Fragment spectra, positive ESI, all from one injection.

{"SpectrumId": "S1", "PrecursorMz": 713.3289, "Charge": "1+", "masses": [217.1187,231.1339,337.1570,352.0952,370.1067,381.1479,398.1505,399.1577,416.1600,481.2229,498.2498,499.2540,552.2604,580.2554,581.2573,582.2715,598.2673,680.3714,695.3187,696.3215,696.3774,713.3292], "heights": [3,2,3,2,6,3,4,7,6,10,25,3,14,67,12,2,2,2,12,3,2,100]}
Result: Losses from the precursor: H2O to 695.3187. Ranked ion formulas (unconfirmed): C37H49N2O12+ (score 0.39, explains 88%). It comes off at 276 s.

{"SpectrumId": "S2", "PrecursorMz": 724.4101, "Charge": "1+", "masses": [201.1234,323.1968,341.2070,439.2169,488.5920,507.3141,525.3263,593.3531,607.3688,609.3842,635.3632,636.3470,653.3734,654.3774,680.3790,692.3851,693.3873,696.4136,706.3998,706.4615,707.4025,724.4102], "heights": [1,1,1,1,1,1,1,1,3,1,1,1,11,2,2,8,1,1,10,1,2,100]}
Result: Losses from the precursor: H2O to 706.3998, CH4O to 692.3851. It comes off at 288 s.

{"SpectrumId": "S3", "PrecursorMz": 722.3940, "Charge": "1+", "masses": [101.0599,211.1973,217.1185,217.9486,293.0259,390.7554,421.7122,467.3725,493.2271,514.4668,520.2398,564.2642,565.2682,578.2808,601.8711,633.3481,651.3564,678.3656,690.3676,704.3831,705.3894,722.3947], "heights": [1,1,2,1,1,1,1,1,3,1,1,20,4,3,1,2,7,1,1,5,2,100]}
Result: Losses from the precursor: H2O to 704.3831. Low-mass fragments fit 101.0599 C5H9O2+. It comes off at 293 s.

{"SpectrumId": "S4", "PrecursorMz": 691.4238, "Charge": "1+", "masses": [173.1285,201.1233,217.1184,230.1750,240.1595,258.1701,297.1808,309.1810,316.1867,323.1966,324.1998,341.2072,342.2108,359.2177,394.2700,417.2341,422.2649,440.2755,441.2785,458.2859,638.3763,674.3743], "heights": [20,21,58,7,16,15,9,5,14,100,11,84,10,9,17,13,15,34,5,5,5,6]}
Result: Best ion formula, uncertain: C31H59N6O11+. This ion alone may not settle the call. Estimated probability 0.83. It comes off at 297 s.
Fragment ions: 638.3763 = C31H52N5O9+ loss of 2 H2O + NH3 | 458.2859 = C22H40N3O7+ | 440.2755 = C22H38N3O6+ | 422.2649 = C22H36N3O5+ | 394.2700 = C21H36N3O4+ | 316.1867 = C14H26N3O5+ | 297.1808 = C15H25N2O4+ | 240.1595 = C13H22NO3+ | 230.1750 = C12H24NO3+ | 217.1184 = C9H17N2O4+ | 173.1285 = C8H17N2O2+

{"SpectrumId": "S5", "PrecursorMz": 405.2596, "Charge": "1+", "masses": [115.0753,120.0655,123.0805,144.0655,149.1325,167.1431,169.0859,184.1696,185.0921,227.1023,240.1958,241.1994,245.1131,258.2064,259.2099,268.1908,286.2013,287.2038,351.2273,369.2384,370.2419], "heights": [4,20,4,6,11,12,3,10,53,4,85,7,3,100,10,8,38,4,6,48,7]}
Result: Best ion formula, uncertain: C19H37N2O7+. Estimated probability 0.60. It comes off at 287 s.
Fragment ions: 369.2384 = C19H33N2O5+ loss of 2 H2O | 351.2273 = C19H31N2O4+ loss of 3 H2O | 286.2013 = C15H28NO4+ | 268.1908 = C15H26NO3+ | 258.2064 = C14H28NO3+ | 240.1958 = C14H26NO2+ | 185.0921 = C8H13N2O3+ | 184.1696 = C11H22NO+ | 167.1431 = C11H19O+ | 149.1325 = C11H17+ | 144.0655 = C6H10NO3+ | 120.0655 = C4H10NO3+

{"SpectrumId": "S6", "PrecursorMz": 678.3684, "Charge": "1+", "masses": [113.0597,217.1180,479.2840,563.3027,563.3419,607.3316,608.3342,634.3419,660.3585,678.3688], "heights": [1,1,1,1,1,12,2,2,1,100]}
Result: Ion C31H53N5NaO10+, likely [M+Na]+ of C31H53N5O10; structure open. This ion alone may not settle the call. Estimated probability 0.79. It comes off at 301 s.
Fragment ions: 678.3688 = C31H53N5NaO10+ (precursor) | 660.3585 = C31H51N5NaO9+ loss of H2O | 563.3027 = C26H44N4NaO8+ | 217.1180 = C9H17N2O4+ | 113.0597 = C6H9O2+

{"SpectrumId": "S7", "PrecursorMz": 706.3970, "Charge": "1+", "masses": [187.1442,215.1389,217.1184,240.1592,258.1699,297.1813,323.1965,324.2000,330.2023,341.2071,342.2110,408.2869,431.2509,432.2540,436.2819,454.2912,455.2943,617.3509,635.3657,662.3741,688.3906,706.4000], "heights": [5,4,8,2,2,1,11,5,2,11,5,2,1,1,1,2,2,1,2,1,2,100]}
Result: Ion C33H57N5NaO10+, likely [M+Na]+ of C33H57N5O10; structure open. This ion alone may not settle the call. Estimated probability 0.72. It comes off at 315 s.
Fragment ions: 706.4000 = C33H57N5NaO10+ (precursor) | 688.3906 = C33H55N5NaO9+ loss of H2O | 617.3509 = C30H50N4NaO8+ loss of C3H7NO2 | 432.2540 = C16H38N3O10+ | 330.2023 = C15H28N3O5+ | 323.1965 = C17H27N2O4+ | 240.1592 = C13H22NO3+ | 217.1184 = C9H17N2O4+ | 215.1389 = C10H19N2O3+ | 187.1442 = C9H19N2O2+

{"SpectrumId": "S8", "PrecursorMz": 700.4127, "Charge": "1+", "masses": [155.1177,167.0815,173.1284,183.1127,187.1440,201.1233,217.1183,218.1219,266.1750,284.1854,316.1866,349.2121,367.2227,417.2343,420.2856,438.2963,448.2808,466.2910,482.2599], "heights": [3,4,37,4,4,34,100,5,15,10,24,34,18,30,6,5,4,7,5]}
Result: Low-mass fragments fit 173.1284 C8H17N2O2+. Ranked ion formulas (unconfirmed): C33H58N5O11+ (score 0.42, explains 97%). It comes off at 291 s.

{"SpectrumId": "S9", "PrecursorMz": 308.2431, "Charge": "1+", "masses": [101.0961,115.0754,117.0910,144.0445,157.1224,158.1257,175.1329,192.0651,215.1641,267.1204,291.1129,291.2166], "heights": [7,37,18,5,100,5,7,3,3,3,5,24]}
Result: Ion C15H34NO5+, likely [M+NH4]+ of C15H30O5; structure open. Estimated probability 0.87. It comes off at 281 s.
Fragment ions: 291.2166 = C15H31O5+ loss of NH3 | 175.1329 = C9H19O3+ | 157.1224 = C9H17O2+ | 117.0910 = C6H13O2+ | 115.0754 = C6H11O2+ | 101.0961 = C6H13O+

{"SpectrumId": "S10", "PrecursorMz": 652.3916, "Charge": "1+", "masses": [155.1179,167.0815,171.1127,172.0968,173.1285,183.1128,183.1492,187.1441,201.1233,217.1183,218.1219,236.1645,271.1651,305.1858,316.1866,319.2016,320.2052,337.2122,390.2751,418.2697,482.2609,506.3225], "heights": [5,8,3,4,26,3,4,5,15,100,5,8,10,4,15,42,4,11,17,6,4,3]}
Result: Best ion formula, uncertain: C32H54N5O9+. This ion alone may not settle the call. Estimated probability 0.74. It comes off at 299 s.
Fragment ions: 418.2697 = C23H36N3O4+ | 390.2751 = C22H36N3O3+ | 337.2122 = C18H29N2O4+ | 319.2016 = C18H27N2O3+ | 316.1866 = C14H26N3O5+ | 305.1858 = C17H25N2O3+ | 271.1651 = C13H23N2O4+ | 236.1645 = C14H22NO2+ | 217.1183 = C9H17N2O4+ | 187.1441 = C9H19N2O2+ | 183.1492 = C10H19N2O+ | 173.1285 = C8H17N2O2+ | 172.0968 = C8H14NO3+ | 167.0815 = C8H11N2O2+ | 155.1179 = C8H15N2O+

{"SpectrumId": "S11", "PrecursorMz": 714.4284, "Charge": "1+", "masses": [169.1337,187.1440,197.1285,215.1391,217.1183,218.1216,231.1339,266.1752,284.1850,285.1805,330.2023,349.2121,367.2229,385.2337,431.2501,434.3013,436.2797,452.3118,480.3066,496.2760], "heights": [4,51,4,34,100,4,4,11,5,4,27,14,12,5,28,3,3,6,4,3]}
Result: Unknown. It comes off at 310 s.

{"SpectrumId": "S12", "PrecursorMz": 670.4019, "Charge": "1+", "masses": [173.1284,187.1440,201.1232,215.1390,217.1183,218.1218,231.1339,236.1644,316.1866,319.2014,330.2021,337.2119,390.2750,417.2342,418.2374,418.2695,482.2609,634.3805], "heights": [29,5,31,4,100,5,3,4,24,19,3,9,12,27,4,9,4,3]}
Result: Best ion formula, uncertain: C32H56N5O10+. A better scan would help confirm this. Estimated probability 0.73. It comes off at 313 s.
Fragment ions: 418.2695 = C23H36N3O4+ | 417.2342 = C18H33N4O7+ | 390.2750 = C22H36N3O3+ | 337.2119 = C18H29N2O4+ | 319.2014 = C18H27N2O3+ | 316.1866 = C14H26N3O5+ | 236.1644 = C14H22NO2+ | 217.1183 = C9H17N2O4+ | 215.1390 = C10H19N2O3+ | 187.1440 = C9H19N2O2+ | 173.1284 = C8H17N2O2+

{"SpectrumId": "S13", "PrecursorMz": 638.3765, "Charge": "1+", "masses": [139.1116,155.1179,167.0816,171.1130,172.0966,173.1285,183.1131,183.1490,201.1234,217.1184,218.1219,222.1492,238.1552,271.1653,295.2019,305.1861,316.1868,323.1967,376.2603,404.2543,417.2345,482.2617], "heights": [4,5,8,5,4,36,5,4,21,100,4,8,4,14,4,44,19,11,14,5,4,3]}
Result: Best ion formula, uncertain: C31H52N5O9+. This ion alone may not settle the call. Estimated probability 0.87. It comes off at 279 s.
Fragment ions: 404.2543 = C22H34N3O4+ | 376.2603 = C21H34N3O3+ | 323.1967 = C17H27N2O4+ | 316.1868 = C14H26N3O5+ | 305.1861 = C17H25N2O3+ | 271.1653 = C13H23N2O4+ | 238.1552 = C12H20N3O2+ | 222.1492 = C13H20NO2+ | 217.1184 = C9H17N2O4+ | 183.1131 = C9H15N2O2+ | 173.1285 = C8H17N2O2+ | 171.1130 = C8H15N2O2+ | 167.0816 = C8H11N2O2+ | 155.1179 = C8H15N2O+

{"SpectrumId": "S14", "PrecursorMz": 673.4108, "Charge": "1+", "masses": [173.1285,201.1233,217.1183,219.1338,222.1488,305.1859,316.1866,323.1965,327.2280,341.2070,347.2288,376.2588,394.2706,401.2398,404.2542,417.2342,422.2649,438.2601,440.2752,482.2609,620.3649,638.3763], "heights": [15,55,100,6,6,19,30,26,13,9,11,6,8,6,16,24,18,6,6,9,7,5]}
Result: Best ion formula, uncertain: C31H57N6O10+. This ion alone may not settle the call. Estimated probability 0.52. It comes off at 284 s.
Fragment ions: 638.3763 = C31H52N5O9+ loss of H2O + NH3 | 620.3649 = C31H50N5O8+ loss of 2 H2O + NH3 | 482.2609 = C22H36N5O7+ | 440.2752 = C22H38N3O6+ | 438.2601 = C22H36N3O6+ | 422.2649 = C22H36N3O5+ | 417.2342 = C18H33N4O7+ | 404.2542 = C22H34N3O4+ | 394.2706 = C21H36N3O4+ | 376.2588 = C21H34N3O3+ | 347.2288 = C15H31N4O5+ | 316.1866 = C14H26N3O5+ | 305.1859 = C17H25N2O3+ | 222.1488 = C13H20NO2+ | 219.1338 = C9H19N2O4+ | 217.1183 = C9H17N2O4+ | 173.1285 = C8H17N2O2+

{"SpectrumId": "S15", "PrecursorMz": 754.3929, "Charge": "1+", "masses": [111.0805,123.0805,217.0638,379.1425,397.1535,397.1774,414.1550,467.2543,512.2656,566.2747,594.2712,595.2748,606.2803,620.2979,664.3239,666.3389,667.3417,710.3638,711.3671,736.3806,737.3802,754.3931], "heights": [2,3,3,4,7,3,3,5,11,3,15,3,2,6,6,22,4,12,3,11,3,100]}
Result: Losses from the precursor: H2O to 736.3806. Low-mass fragments fit 123.0805 C8H11O+, 111.0805 C7H11O+. Ranked ion formulas (unconfirmed): C43H57NNaO9+ (score 0.33, explains 93%). It comes off at 301 s.

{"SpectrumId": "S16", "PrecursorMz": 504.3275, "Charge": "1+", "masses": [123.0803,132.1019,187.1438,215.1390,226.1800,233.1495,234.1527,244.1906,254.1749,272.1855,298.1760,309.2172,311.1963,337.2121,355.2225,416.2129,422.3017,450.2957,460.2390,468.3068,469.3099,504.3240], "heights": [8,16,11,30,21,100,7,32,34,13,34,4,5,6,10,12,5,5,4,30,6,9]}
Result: Best ion formula, uncertain: C24H46N3O8+. Estimated probability 0.83. It comes off at 314 s.
Fragment ions: 504.3240 = C24H46N3O8+ (precursor) | 468.3068 = C24H42N3O6+ loss of 2 H2O | 450.2957 = C24H40N3O5+ loss of 3 H2O | 422.3017 = C23H40N3O4+ loss of CH6O4 | 355.2225 = C18H31N2O5+ | 311.1963 = C16H27N2O4+ | 309.2172 = C17H29N2O3+ | 298.1760 = C14H24N3O4+ | 272.1855 = C14H26NO4+ | 254.1749 = C14H24NO3+ | 244.1906 = C13H26NO3+ | 233.1495 = C10H21N2O4+ | 226.1800 = C13H24NO2+ | 215.1390 = C10H19N2O3+ | 187.1438 = C9H19N2O2+ | 132.1019 = C6H14NO2+ | 123.0803 = C8H11O+

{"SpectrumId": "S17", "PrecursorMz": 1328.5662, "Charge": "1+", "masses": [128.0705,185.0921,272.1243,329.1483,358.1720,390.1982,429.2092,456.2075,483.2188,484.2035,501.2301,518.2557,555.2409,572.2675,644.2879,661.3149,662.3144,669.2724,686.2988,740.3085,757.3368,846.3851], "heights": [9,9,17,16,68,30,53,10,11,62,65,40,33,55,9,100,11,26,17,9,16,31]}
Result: Low-mass fragments fit 128.0705 C6H10NO2+. It comes off at 292 s.

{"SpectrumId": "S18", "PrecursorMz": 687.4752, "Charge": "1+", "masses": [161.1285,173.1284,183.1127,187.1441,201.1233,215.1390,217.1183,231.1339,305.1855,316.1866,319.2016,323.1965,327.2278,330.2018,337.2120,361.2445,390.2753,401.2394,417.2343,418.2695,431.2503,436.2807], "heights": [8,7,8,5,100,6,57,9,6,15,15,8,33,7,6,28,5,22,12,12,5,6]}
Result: Low-mass fragments fit 173.1284 C8H17N2O2+, 161.1285 C7H17N2O2+. It comes off at 293 s.

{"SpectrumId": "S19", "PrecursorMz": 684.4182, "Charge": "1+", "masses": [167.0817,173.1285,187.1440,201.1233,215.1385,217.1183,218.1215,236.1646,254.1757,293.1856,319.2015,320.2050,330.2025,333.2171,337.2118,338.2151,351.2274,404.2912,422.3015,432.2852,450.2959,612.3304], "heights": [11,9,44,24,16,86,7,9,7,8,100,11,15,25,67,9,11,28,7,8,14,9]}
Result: Ion C33H58N5O10+, likely [M+H]+ of C33H57N5O10; structure open. A better scan would help confirm this. Estimated probability 0.72. It comes off at 277 s.
Fragment ions: 450.2959 = C24H40N3O5+ | 432.2852 = C24H38N3O4+ | 422.3015 = C23H40N3O4+ | 404.2912 = C23H38N3O3+ | 351.2274 = C19H31N2O4+ | 337.2118 = C18H29N2O4+ | 333.2171 = C19H29N2O3+ | 330.2025 = C15H28N3O5+ | 319.2015 = C18H27N2O3+ | 293.1856 = C16H25N2O3+ | 254.1757 = C14H24NO3+ | 236.1646 = C14H22NO2+ | 217.1183 = C9H17N2O4+ | 215.1385 = C10H19N2O3+ | 187.1440 = C9H19N2O2+ | 173.1285 = C8H17N2O2+ | 167.0817 = C8H11N2O2+

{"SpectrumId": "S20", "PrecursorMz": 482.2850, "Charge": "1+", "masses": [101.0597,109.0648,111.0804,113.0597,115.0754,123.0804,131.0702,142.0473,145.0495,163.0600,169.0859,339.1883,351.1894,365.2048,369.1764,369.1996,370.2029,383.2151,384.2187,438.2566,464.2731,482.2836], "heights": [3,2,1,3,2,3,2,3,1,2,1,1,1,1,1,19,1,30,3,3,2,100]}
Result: Best ion formula, uncertain: C22H41N3NaO7+. This ion alone may not settle the call. Estimated probability 0.78. It comes off at 313 s.
Fragment ions: 482.2836 = C22H41N3NaO7+ (precursor) | 464.2731 = C22H39N3NaO6+ loss of H2O | 438.2566 = C20H37N3NaO6+ loss of C2H4O | 383.2151 = C17H32N2NaO6+ loss of C5H9NO | 369.1996 = C16H30N2NaO6+ | 365.2048 = C17H30N2NaO5+ | 339.1883 = C15H28N2NaO5+ | 163.0600 = C6H11O5+ | 142.0473 = C4H9NNaO3+ | 131.0702 = C6H11O3+ | 123.0804 = C8H11O+ | 115.0754 = C6H11O2+ | 113.0597 = C6H9O2+ | 111.0804 = C7H11O+ | 109.0648 = C7H9O+ | 101.0597 = C5H9O2+

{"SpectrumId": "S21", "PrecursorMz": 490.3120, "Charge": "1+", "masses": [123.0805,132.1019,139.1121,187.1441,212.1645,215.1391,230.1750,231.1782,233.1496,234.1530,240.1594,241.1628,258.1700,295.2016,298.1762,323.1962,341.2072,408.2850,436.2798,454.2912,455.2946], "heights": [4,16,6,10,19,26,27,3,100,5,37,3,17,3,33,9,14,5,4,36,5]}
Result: Losses from the precursor: 2 H2O to 454.2912. Low-mass fragments fit 139.1121 C9H15O+, 132.1019 C6H14NO2+. Ranked ion formulas (unconfirmed): C23H44N3O8+ (score 0.25, explains 86%). It comes off at 282 s.

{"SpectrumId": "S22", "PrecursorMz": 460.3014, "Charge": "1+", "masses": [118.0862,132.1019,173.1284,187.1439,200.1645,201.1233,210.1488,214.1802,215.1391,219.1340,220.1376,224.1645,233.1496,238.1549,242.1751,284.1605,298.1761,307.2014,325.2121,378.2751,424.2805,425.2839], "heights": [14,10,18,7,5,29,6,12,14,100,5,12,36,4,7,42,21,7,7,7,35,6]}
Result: Best ion formula, uncertain: C22H42N3O7+. Estimated probability 0.84. It comes off at 312 s.
Fragment ions: 424.2805 = C22H38N3O5+ loss of 2 H2O | 378.2751 = C21H36N3O3+ loss of CH6O4 | 325.2121 = C17H29N2O4+ | 298.1761 = C14H24N3O4+ | 284.1605 = C13H22N3O4+ | 242.1751 = C13H24NO3+ | 238.1549 = C12H20N3O2+ | 233.1496 = C10H21N2O4+ | 224.1645 = C13H22NO2+ | 219.1340 = C9H19N2O4+ | 215.1391 = C10H19N2O3+ | 214.1802 = C12H24NO2+ | 210.1488 = C12H20NO2+ | 200.1645 = C11H22NO2+ | 187.1439 = C9H19N2O2+ | 173.1284 = C8H17N2O2+ | 132.1019 = C6H14NO2+ | 118.0862 = C5H12NO2+

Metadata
Organism or sample type: Streptomyces sp.
Instrument: Q Exactive
Time: 14 days
Medium: ISP-2 agar
Material: culture extract
Extract: methanol
Method: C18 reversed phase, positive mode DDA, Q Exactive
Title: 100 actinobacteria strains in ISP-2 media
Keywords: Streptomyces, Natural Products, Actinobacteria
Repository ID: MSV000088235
